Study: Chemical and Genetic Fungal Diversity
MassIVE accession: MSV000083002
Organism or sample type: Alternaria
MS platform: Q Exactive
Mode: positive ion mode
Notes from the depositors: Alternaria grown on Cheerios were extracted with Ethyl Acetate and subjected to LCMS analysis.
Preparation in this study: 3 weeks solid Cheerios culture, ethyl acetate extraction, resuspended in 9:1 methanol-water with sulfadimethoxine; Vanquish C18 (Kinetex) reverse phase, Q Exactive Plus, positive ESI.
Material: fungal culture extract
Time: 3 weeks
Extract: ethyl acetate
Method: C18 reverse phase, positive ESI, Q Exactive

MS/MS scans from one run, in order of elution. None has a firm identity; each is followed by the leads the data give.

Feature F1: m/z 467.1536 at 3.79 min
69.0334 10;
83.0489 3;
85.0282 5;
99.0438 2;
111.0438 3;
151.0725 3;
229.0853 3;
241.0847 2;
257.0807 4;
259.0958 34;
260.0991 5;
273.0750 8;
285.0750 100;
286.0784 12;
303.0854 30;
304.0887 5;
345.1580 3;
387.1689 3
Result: Likely formula C22H26O11 ([M+H]+, ion C22H27O11+). Likely class: Benzene and substituted derivatives.
Annotated peaks: 69.0334 = C4H5O+; 85.0282 = C4H5O2+; 259.0958 = C15H15O4+; 273.0750 = C15H13O5+; 285.0750 = C16H13O5+; 303.0854 = C16H15O6+

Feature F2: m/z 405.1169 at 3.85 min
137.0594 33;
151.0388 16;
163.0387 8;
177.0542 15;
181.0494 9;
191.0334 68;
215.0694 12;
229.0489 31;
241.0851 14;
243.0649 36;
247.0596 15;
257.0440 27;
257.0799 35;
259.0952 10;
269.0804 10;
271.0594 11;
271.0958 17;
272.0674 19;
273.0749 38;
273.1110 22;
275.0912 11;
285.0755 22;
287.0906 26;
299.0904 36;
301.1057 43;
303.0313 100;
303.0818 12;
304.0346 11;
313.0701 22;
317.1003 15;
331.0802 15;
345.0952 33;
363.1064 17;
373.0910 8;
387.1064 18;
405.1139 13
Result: Tentative composition C20H21O9+.
Annotated peaks: 137.0594 = C8H9O2+; 151.0388 = C8H7O3+; 163.0387 = C9H7O3+; 177.0542 = C10H9O3+; 181.0494 = C9H9O4+; 191.0334 = C10H7O4+; 215.0694 = C13H11O3+; 229.0489 = C13H9O4+; 241.0851 = C15H13O3+; 243.0649 = C14H11O4+; 247.0596 = C13H11O5+; 257.0440 = C14H9O5+; 257.0799 = C15H13O4+; 259.0952 = C15H15O4+; 269.0804 = C16H13O4+; 271.0594 = C15H11O5+; 271.0958 = C16H15O4+; 272.0674 = C15H12O5+•; 273.0749 = C15H13O5+; 273.1110 = C16H17O4+; 275.0912 = C15H15O5+; 285.0755 = C16H13O5+; 287.0906 = C16H15O5+; 299.0904 = C17H15O5+; 301.1057 = C17H17O5+; 313.0701 = C17H13O6+; 317.1003 = C17H17O6+; 331.0802 = C17H15O7+; 345.0952 = C18H17O7+; 363.1064 = C18H19O8+; 373.0910 = C19H17O8+; 387.1064 = C20H19O8+; 405.1139 = C20H21O9+ precursor

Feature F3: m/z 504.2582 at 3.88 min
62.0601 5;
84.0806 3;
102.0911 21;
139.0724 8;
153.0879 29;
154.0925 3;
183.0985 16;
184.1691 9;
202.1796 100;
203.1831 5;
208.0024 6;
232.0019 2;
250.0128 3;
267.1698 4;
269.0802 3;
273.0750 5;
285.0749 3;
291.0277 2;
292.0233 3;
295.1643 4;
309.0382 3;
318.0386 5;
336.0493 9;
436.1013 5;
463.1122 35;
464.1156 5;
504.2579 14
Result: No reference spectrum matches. No confident formula. By mass alone: 102.0911 C5H12NO+, 62.0601 C2H8NO+.

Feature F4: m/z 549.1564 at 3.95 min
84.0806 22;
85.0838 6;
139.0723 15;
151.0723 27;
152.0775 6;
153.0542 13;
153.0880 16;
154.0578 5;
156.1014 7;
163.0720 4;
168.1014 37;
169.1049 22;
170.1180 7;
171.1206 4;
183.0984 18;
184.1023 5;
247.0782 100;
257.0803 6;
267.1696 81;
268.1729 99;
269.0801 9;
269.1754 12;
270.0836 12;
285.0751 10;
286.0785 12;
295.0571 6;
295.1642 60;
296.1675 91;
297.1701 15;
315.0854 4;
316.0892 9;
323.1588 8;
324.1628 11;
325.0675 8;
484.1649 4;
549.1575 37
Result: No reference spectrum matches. No confident formula. By mass alone: 156.1014 C8H14NO2+, 153.0542 C8H9O3+, 84.0806 C5H10N+.

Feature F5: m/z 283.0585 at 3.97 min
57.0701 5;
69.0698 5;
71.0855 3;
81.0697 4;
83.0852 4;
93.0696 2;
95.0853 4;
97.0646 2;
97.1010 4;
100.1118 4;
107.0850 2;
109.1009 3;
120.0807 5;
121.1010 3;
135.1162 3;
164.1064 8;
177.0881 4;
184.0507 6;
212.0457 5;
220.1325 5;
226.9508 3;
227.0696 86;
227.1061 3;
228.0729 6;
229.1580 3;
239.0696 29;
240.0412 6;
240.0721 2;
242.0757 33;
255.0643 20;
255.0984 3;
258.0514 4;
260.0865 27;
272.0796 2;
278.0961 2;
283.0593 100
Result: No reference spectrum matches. No confident formula. Mass differences fit CO to 255.0643, CO2 to 239.0696. By mass alone: 120.0807 C8H10N+, 100.1118 C6H14N+, 69.0698 C5H9+, 57.0701 C4H9+.

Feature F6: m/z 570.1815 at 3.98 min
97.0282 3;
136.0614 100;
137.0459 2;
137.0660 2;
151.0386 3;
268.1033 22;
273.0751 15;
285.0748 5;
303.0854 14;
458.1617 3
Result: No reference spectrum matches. Formula candidates: C26H28N5O10+, score 0.15. By mass alone: 136.0614 C5H6N5+.

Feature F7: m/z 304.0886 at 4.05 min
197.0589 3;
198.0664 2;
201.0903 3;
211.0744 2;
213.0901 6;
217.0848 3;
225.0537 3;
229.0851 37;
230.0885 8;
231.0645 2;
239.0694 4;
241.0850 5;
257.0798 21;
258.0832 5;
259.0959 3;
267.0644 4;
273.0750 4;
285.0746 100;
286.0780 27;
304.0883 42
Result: Tentative composition C16H15O6+. The selected precursor is its M+1 isotope peak.

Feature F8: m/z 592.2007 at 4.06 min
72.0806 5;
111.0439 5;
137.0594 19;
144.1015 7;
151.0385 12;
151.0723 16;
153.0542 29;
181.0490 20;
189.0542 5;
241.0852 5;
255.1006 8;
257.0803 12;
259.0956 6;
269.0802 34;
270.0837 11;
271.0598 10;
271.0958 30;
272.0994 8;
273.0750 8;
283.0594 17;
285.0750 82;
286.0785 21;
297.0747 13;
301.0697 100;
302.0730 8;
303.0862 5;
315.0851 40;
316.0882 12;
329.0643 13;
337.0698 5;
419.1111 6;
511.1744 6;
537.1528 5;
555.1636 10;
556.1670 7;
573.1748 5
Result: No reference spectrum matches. No confident formula. By mass alone: 153.0542 C8H9O3+, 144.1015 C7H14NO2+, 137.0594 C8H9O2+, 72.0806 C4H10N+.

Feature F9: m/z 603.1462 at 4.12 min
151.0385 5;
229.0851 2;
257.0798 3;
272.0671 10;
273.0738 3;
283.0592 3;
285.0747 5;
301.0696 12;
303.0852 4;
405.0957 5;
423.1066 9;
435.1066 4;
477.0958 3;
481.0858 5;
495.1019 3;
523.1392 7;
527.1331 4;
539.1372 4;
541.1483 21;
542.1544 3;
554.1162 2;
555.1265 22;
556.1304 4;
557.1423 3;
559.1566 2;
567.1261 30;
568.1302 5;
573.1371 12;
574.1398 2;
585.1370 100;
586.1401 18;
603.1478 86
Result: Likely formula C32H26O12 ([M+H]+, ion C32H27O12+).
Annotated peaks: 151.0385 = C8H7O3+; 272.0671 = C15H12O5+•; 285.0747 = C16H13O5+; 301.0696 = C16H13O6+; 303.0852 = C16H15O6+; 405.0957 = C23H17O7+; 423.1066 = C23H19O8+; 527.1331 = C30H23O9+; 541.1483 = C31H25O9+; 555.1265 = C31H23O10+; 567.1261 = C32H23O10+; 573.1371 = C31H25O11+; 585.1370 = C32H25O11+; 603.1478 = C32H27O12+ precursor

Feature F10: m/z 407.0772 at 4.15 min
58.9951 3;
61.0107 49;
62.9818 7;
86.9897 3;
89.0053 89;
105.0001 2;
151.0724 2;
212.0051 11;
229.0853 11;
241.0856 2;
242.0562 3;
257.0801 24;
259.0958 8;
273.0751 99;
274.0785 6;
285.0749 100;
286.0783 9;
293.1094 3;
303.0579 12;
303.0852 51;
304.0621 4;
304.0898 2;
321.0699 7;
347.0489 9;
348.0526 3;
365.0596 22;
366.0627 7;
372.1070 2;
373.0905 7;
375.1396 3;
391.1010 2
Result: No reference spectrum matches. Formula candidates: C11H23N2O10S2+, score 0.37.

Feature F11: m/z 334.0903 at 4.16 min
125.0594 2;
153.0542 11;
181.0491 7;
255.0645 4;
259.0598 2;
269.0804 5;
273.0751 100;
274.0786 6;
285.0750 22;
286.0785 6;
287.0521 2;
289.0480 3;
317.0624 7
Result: Reads as calcium adduct ion (CaC16H22O3S+).

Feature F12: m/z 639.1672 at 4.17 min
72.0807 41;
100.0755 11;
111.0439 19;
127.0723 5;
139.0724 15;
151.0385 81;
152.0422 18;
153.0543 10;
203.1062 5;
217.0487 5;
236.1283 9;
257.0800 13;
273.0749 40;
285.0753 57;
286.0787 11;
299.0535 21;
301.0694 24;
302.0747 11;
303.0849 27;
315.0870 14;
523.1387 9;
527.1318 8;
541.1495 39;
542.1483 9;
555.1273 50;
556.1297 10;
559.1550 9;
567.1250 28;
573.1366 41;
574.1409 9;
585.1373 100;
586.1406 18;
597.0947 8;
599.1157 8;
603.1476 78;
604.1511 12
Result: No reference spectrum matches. No confident formula. Mass differences fit 2 H2O to 603.1476, 3 H2O to 585.1373. By mass alone: 153.0543 C8H9O3+, 111.0439 C6H7O2+, 100.0755 C5H10NO+, 72.0807 C4H10N+.

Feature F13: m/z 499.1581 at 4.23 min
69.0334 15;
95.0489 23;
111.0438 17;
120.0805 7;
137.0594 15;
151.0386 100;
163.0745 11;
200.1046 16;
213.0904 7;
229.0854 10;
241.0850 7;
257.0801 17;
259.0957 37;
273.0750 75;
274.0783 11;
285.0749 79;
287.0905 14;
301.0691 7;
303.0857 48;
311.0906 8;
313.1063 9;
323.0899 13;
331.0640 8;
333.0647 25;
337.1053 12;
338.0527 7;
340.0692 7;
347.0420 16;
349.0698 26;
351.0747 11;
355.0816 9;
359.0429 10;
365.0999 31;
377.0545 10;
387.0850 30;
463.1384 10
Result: Likely formula C26H26O10 ([M+H]+, ion C26H27O10+).
Annotated peaks: 69.0334 = C4H5O+; 95.0489 = C6H7O+; 111.0438 = C6H7O2+; 137.0594 = C8H9O2+; 151.0386 = C8H7O3+; 163.0745 = C10H11O2+; 213.0904 = C14H13O2+; 229.0854 = C14H13O3+; 241.0850 = C15H13O3+; 257.0801 = C15H13O4+; 259.0957 = C15H15O4+; 273.0750 = C15H13O5+; 285.0749 = C16H13O5+; 287.0905 = C16H15O5+; 301.0691 = C16H13O6+; 303.0857 = C16H15O6+; 311.0906 = C18H15O5+; 313.1063 = C18H17O5+; 323.0899 = C19H15O5+; 331.0640 = C13H15O10+; 337.1053 = C20H17O5+; 349.0698 = C20H13O6+; 365.0999 = C21H17O6+; 387.0850 = C23H15O6+; 463.1384 = C26H23O8+

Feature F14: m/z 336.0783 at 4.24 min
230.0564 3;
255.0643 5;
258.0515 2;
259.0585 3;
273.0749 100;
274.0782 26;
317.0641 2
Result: [M+H]+ of C16H14O8; a weak lead is COc1cc(O)cc(C(=O)O)c1Oc1cc(C)cc(O)c1C(=O)O or something close to it. Likely class: Benzene and substituted derivatives. The selected precursor is its M+1 isotope peak.

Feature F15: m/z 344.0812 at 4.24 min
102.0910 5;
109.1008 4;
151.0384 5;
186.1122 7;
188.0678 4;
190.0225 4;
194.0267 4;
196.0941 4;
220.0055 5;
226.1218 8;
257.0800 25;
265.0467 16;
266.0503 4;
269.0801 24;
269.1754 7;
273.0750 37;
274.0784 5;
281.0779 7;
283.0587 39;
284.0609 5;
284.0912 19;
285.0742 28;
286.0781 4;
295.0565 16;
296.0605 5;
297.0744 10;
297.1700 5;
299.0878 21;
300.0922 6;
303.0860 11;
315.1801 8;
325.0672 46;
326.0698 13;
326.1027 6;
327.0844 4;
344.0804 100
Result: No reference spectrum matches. No confident formula. By mass alone: 109.1008 C8H13+, 102.0910 C5H12NO+.
